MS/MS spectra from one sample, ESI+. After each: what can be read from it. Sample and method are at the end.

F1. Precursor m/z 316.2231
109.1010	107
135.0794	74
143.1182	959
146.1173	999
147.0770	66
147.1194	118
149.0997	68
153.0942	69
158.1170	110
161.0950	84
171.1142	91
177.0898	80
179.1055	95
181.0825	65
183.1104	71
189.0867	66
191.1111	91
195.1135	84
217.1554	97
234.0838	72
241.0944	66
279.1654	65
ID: Fragments with one fitting formula: 143.1182 C7H15N2O+, 109.1010 C8H13+. Tentative formulas, best first: C15H30N3O4+ (score 0.28, explains 56%). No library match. tR 187 s.

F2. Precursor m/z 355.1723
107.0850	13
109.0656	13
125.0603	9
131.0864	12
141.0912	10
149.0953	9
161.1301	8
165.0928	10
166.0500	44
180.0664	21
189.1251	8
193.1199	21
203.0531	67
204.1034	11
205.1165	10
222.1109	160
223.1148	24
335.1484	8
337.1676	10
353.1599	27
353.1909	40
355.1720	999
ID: Tentative composition C16H28NaO7+. tR 197 s.

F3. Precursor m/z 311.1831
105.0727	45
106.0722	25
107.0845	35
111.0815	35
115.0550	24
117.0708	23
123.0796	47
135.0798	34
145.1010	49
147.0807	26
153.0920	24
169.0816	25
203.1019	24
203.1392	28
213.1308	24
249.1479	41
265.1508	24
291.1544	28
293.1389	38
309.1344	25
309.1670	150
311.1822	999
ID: Tentative composition C15H28NaO5+. This spectrum alone may not be enough to confirm it. tR 188 s.

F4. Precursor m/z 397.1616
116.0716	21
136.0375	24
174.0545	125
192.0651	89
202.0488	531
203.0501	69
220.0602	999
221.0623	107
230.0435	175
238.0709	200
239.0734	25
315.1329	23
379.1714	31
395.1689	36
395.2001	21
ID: Tentative composition C18H25N2O8+. Confidence 0.60. tR 187 s.
Peak formulas, by exact mass: 238.0709 = C11H12NO5+ (loss of C7H13NO3) | 220.0602 = C11H10NO4+ (loss of C7H15NO4) | 202.0488 = C11H8NO3+ (loss of C7H17NO5) | 192.0651 = C10H10NO3+ | 174.0545 = C10H8NO2+

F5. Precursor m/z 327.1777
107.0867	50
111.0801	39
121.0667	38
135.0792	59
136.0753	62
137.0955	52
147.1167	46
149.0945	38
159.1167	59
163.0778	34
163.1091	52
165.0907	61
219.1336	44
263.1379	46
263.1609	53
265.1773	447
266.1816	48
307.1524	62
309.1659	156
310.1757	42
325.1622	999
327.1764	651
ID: Fragments with one fitting formula: 159.1167 C12H15+. Tentative formulas, best first: C15H28NaO6+ (score 0.21, explains 70%). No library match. tR 183 s.

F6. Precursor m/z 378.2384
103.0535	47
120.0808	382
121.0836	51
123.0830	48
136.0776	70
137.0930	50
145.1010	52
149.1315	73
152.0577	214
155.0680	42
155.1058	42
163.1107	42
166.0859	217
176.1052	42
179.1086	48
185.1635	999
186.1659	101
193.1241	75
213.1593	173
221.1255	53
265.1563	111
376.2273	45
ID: Likely formula C20H31N3O4 ([M+H]+, ion C20H32N3O4+). tR 194 s.

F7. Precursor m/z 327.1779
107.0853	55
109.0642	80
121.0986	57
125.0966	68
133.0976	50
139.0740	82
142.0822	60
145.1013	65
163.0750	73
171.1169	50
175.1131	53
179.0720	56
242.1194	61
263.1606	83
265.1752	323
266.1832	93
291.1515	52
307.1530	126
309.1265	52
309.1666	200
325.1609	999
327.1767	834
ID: Losses from the precursor: H2O to 309.1666. Fragments with one fitting formula: 171.1169 C13H15+, 145.1013 C11H13+, 125.0966 C8H13O+, 107.0853 C8H11+. Formula: undetermined. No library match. tR 184 s.

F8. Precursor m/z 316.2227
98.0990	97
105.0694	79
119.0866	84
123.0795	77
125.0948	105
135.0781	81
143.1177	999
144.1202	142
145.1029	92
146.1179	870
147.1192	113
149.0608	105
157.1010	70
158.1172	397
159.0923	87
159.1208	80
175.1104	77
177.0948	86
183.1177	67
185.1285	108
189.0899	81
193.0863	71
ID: Fragments with one fitting formula: 146.1179 C7H16NO2+, 143.1177 C7H15N2O+, 105.0694 C8H9+. Tentative formulas, best first: C15H30N3O4+ (score 0.34, explains 53%). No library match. tR 188 s.

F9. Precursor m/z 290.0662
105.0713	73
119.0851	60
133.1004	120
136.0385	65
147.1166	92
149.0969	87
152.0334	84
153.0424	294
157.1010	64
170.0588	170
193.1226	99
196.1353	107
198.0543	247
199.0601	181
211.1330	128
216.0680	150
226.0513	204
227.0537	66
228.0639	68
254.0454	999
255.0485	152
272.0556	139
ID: Losses from the precursor: H2O to 272.0556, 2 H2O to 254.0454, CH2O2 + H2O to 226.0513. Formula: undetermined. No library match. tR 181 s.

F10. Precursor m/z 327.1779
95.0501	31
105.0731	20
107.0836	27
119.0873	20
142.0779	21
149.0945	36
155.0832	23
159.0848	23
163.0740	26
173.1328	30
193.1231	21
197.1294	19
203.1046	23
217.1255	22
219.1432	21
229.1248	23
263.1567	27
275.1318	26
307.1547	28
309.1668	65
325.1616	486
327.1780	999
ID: Losses from the precursor: H2O to 309.1668. Fragments with one fitting formula: 173.1328 C13H17+. Formula: undetermined. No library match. tR 179 s.

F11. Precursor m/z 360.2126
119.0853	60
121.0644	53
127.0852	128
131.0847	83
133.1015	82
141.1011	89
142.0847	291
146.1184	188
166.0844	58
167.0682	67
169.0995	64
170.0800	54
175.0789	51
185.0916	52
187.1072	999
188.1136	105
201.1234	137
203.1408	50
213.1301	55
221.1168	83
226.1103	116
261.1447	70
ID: Tentative composition C16H30N3O6+. Confidence 0.63. tR 187 s.
Peak formulas, by exact mass: 261.1447 = C11H21N2O5+ (loss of C5H9NO) | 226.1103 = C14H14N2O+• | 221.1168 = C13H17O3+ (loss of C3H13N3O3) | 201.1234 = C9H17N2O3+ (loss of C7H13NO3) | 187.1072 = C8H15N2O3+ (loss of C8H15NO3) | 185.0916 = C8H13N2O3+ (loss of C8H17NO3) | 131.0847 = C10H11+ | 121.0644 = C8H9O+ | 119.0853 = C9H11+

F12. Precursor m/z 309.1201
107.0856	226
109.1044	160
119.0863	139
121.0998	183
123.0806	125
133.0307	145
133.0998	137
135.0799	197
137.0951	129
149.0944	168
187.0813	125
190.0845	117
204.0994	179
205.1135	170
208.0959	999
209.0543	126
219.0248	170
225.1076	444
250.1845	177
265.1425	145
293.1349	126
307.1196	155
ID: Fragments with one fitting formula: 123.0806 C8H11O+, 107.0856 C8H11+. Formula: undetermined. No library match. tR 177 s.

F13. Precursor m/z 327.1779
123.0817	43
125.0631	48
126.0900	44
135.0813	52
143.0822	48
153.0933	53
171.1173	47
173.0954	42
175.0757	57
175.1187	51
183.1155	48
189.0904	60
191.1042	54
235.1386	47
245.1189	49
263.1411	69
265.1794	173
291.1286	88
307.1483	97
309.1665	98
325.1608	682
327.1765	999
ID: Losses from the precursor: H2O to 309.1665. Fragments with one fitting formula: 171.1173 C13H15+. Formula: undetermined. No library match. tR 180 s.

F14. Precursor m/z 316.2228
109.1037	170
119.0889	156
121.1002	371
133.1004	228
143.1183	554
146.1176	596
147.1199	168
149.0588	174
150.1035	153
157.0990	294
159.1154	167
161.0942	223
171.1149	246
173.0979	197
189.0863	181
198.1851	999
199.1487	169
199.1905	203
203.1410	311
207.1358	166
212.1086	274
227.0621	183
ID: Fragments with one fitting formula: 146.1176 C7H16NO2+, 143.1183 C7H15N2O+. Tentative formulas, best first: C15H30N3O4+ (score 0.08, explains 47%). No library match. tR 201 s.

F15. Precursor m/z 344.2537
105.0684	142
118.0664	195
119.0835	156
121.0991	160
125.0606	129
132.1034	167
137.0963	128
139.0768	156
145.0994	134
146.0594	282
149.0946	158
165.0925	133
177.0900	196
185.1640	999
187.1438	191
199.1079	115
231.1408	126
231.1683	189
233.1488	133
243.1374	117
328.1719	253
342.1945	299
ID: Likely formula C17H33N3O4 ([M+H]+, ion C17H34N3O4+). A better scan would help confirm this. Confidence 0.70. tR 185 s.
Peak formulas, by exact mass: 233.1488 = C10H21N2O4+ (loss of C7H13N) | 199.1079 = C9H15N2O3+ (loss of C8H19NO) | 187.1438 = C9H19N2O2+ (loss of C8H15NO2) | 185.1640 = C10H21N2O+ (loss of C7H13NO3) | 177.0900 = C11H13O2+ (loss of C6H21N3O2) | 149.0946 = C8H11N3+• | 146.0594 = C9H8NO+ (loss of C8H26N2O3) | 137.0963 = C9H13O+ | 125.0606 = C7H9O2+
Candidates for C17H33N3O4 [M+H]+, with the chance of each: 0.23 Val-Ile-Ile, CCC(C)C(NC(=O)C(NC(=O)C(N)C(C)C)C(C)CC)C(=O)O | 0.09 Val-Leu-Ile, CCC(C)C(NC(=O)C(CC(C)C)NC(=O)C(N)C(C)C)C(=O)O | 0.03 Val-Ile-Leu, CCC(C)C(NC(=O)C(N)C(C)C)C(=O)NC(CC(C)C)C(=O)O | 0.65 none of these

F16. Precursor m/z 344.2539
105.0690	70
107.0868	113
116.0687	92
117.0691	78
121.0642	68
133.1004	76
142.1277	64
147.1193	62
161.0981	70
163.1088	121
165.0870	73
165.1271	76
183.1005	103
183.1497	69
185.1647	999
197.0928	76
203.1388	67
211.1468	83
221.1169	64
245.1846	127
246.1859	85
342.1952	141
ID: Likely formula C17H33N3O4 ([M+H]+, ion C17H34N3O4+). Confidence 0.79. tR 180 s.
Peak formulas, by exact mass: 246.1859 = C16H24NO+ (loss of CH10N2O3) | 245.1846 = C12H25N2O3+ (loss of C5H9NO) | 203.1388 = C9H19N2O3+ (loss of C8H15NO) | 185.1647 = C10H21N2O+ (loss of C7H13NO3) | 183.1497 = C10H19N2O+ (loss of C7H15NO3) | 165.1271 = C11H17O+ (loss of C6H17N3O3) | 165.0870 = C5H13N2O4+ (loss of C12H21N) | 121.0642 = C8H9O+ | 117.0691 = C9H9+ | 105.0690 = C8H9+
Candidates for C17H33N3O4 [M+H]+, with the chance of each: 0.29 Val-Ile-Ile, CCC(C)C(NC(=O)C(NC(=O)C(N)C(C)C)C(C)CC)C(=O)O | 0.14 Val-Leu-Ile, CCC(C)C(NC(=O)C(CC(C)C)NC(=O)C(N)C(C)C)C(=O)O | 0.06 Val-Ile-Leu, CCC(C)C(NC(=O)C(N)C(C)C)C(=O)NC(CC(C)C)C(=O)O | 0.03 Val-Leu-Leu, CC(C)CC(NC(=O)C(CC(C)C)NC(=O)C(N)C(C)C)C(=O)O | 0.48 none of these

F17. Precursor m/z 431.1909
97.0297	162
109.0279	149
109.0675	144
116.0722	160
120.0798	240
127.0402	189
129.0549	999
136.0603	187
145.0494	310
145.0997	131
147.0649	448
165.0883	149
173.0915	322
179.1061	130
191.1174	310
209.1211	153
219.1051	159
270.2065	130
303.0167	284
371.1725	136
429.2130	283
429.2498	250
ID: Fragments with one fitting formula: 173.0915 C7H13N2O3+, 129.0549 C6H9O3+. Formula: undetermined. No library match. tR 178 s.

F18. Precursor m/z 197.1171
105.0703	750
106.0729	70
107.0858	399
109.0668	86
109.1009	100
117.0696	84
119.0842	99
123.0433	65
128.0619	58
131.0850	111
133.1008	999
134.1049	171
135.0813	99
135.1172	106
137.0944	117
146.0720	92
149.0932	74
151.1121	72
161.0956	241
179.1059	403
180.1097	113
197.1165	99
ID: [M+H]+ of C11H16O3, probably Loliolide, CC1(C)CC(O)CC2(C)OC(=O)C=C12. Confidence 0.86. tR 186 s.
Peak formulas, by exact mass: 197.1165 = precursor | 179.1059 = C11H15O2+ (loss of H2O) | 161.0956 = C11H13O+ (loss of 2 H2O) | 151.1121 = C10H15O+ (loss of CH2O2) | 135.1172 = C10H15+ (loss of CH2O3) | 131.0850 = C10H11+ (loss of CH6O3) | 123.0433 = C7H7O2+ (loss of C4H10O) | 117.0696 = C9H9+ (loss of C2H8O3) | 109.1009 = C8H13+ (loss of C3H4O3) | 107.0858 = C8H11+ (loss of C3H6O3) | 105.0703 = C8H9+ (loss of C3H8O3)
Candidates for C11H16O3 [M+H]+, with the chance of each: 0.86 Loliolide, CC1(C)CC(O)CC2(C)OC(=O)C=C12 | 0.14 none of these

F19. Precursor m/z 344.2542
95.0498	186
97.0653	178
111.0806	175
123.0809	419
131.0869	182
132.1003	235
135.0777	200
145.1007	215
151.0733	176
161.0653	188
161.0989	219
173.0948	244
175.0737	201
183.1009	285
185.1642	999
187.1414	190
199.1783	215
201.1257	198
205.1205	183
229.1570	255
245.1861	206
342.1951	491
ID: Tentative composition C17H34N3O4+. A better scan would help confirm this. tR 181 s.

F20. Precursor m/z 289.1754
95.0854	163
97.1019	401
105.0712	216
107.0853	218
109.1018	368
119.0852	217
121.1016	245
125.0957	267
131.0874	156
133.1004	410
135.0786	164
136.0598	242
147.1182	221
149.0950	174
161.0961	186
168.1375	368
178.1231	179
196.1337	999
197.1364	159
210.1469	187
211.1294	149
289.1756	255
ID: Tentative composition C13H25N2O5+. This spectrum alone may not be enough to confirm it. Confidence 0.54. tR 184 s.
Peak formulas, by exact mass: 289.1756 = precursor | 211.1294 = C7H19N2O5+ (loss of C6H6) | 196.1337 = C11H18NO2+ (loss of C2H7NO3) | 178.1231 = C11H16NO+ (loss of C2H9NO4) | 168.1375 = C10H18NO+ (loss of C3H7NO4) | 161.0961 = C11H13O+ (loss of C2H12N2O4) | 149.0950 = C10H13O+ (loss of C3H12N2O4) | 136.0598 = C4H10NO4+ (loss of C9H15NO) | 125.0957 = C8H13O+ (loss of C5H12N2O4) | 121.1016 = C9H13+ (loss of C4H12N2O5) | 119.0852 = C9H11+ (loss of C4H14N2O5) | 109.1018 = C8H13+ (loss of C5H12N2O5) | 107.0853 = C8H11+ (loss of C5H14N2O5) | 97.1019 = C7H13+ (loss of C6H12N2O5) | 95.0854 = C7H11+ (loss of C6H14N2O5)

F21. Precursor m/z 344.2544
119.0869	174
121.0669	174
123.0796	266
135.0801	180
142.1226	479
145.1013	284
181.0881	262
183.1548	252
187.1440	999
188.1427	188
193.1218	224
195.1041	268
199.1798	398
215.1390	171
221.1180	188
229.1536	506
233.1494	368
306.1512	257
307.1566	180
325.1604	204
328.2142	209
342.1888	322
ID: Tentative composition C17H34N3O4+. A better scan would help confirm this. Confidence 0.73. tR 175 s.
Peak formulas, by exact mass: 233.1494 = C10H21N2O4+ (loss of C7H13N) | 229.1536 = C11H21N2O3+ (loss of C6H13NO) | 215.1390 = C10H19N2O3+ (loss of C7H15NO) | 199.1798 = C11H23N2O+ (loss of C6H11NO3) | 188.1427 = C13H18N+ (loss of C4H16N2O4) | 187.1440 = C9H19N2O2+ (loss of C8H15NO2) | 181.0881 = C13H11N+• | 145.1013 = C11H13+ (loss of C6H21N3O4) | 142.1226 = C8H16NO+ | 135.0801 = C9H11O+ | 123.0796 = C8H11O+
Candidates for C17H33N3O4 [M+H]+, with the chance of each: 0.23 Val-Ile-Ile, CCC(C)C(NC(=O)C(NC(=O)C(N)C(C)C)C(C)CC)C(=O)O | 0.09 Val-Leu-Ile, CCC(C)C(NC(=O)C(CC(C)C)NC(=O)C(N)C(C)C)C(=O)O | 0.03 Val-Ile-Leu, CCC(C)C(NC(=O)C(N)C(C)C)C(=O)NC(CC(C)C)C(=O)O | 0.65 none of these

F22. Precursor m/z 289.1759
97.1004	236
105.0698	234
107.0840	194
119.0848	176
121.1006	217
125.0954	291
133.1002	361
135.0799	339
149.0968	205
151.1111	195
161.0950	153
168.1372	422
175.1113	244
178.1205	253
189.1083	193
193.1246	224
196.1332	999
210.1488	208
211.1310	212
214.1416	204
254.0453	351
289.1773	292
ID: Fragments with one fitting formula: 121.1006 C9H13+, 119.0848 C9H11+, 105.0698 C8H9+, 97.1004 C7H13+. Formula: undetermined. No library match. tR 182 s.

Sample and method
Organism: Atta texana
Acquired on: maXis
Setting: fungus garden layer A
Extract: dichloromethane-methanol (2:1)
Method: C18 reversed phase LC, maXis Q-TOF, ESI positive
Material: fungus garden
Dataset: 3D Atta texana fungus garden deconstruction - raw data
Keywords: Atta texana, Fungus-growing Atta texana
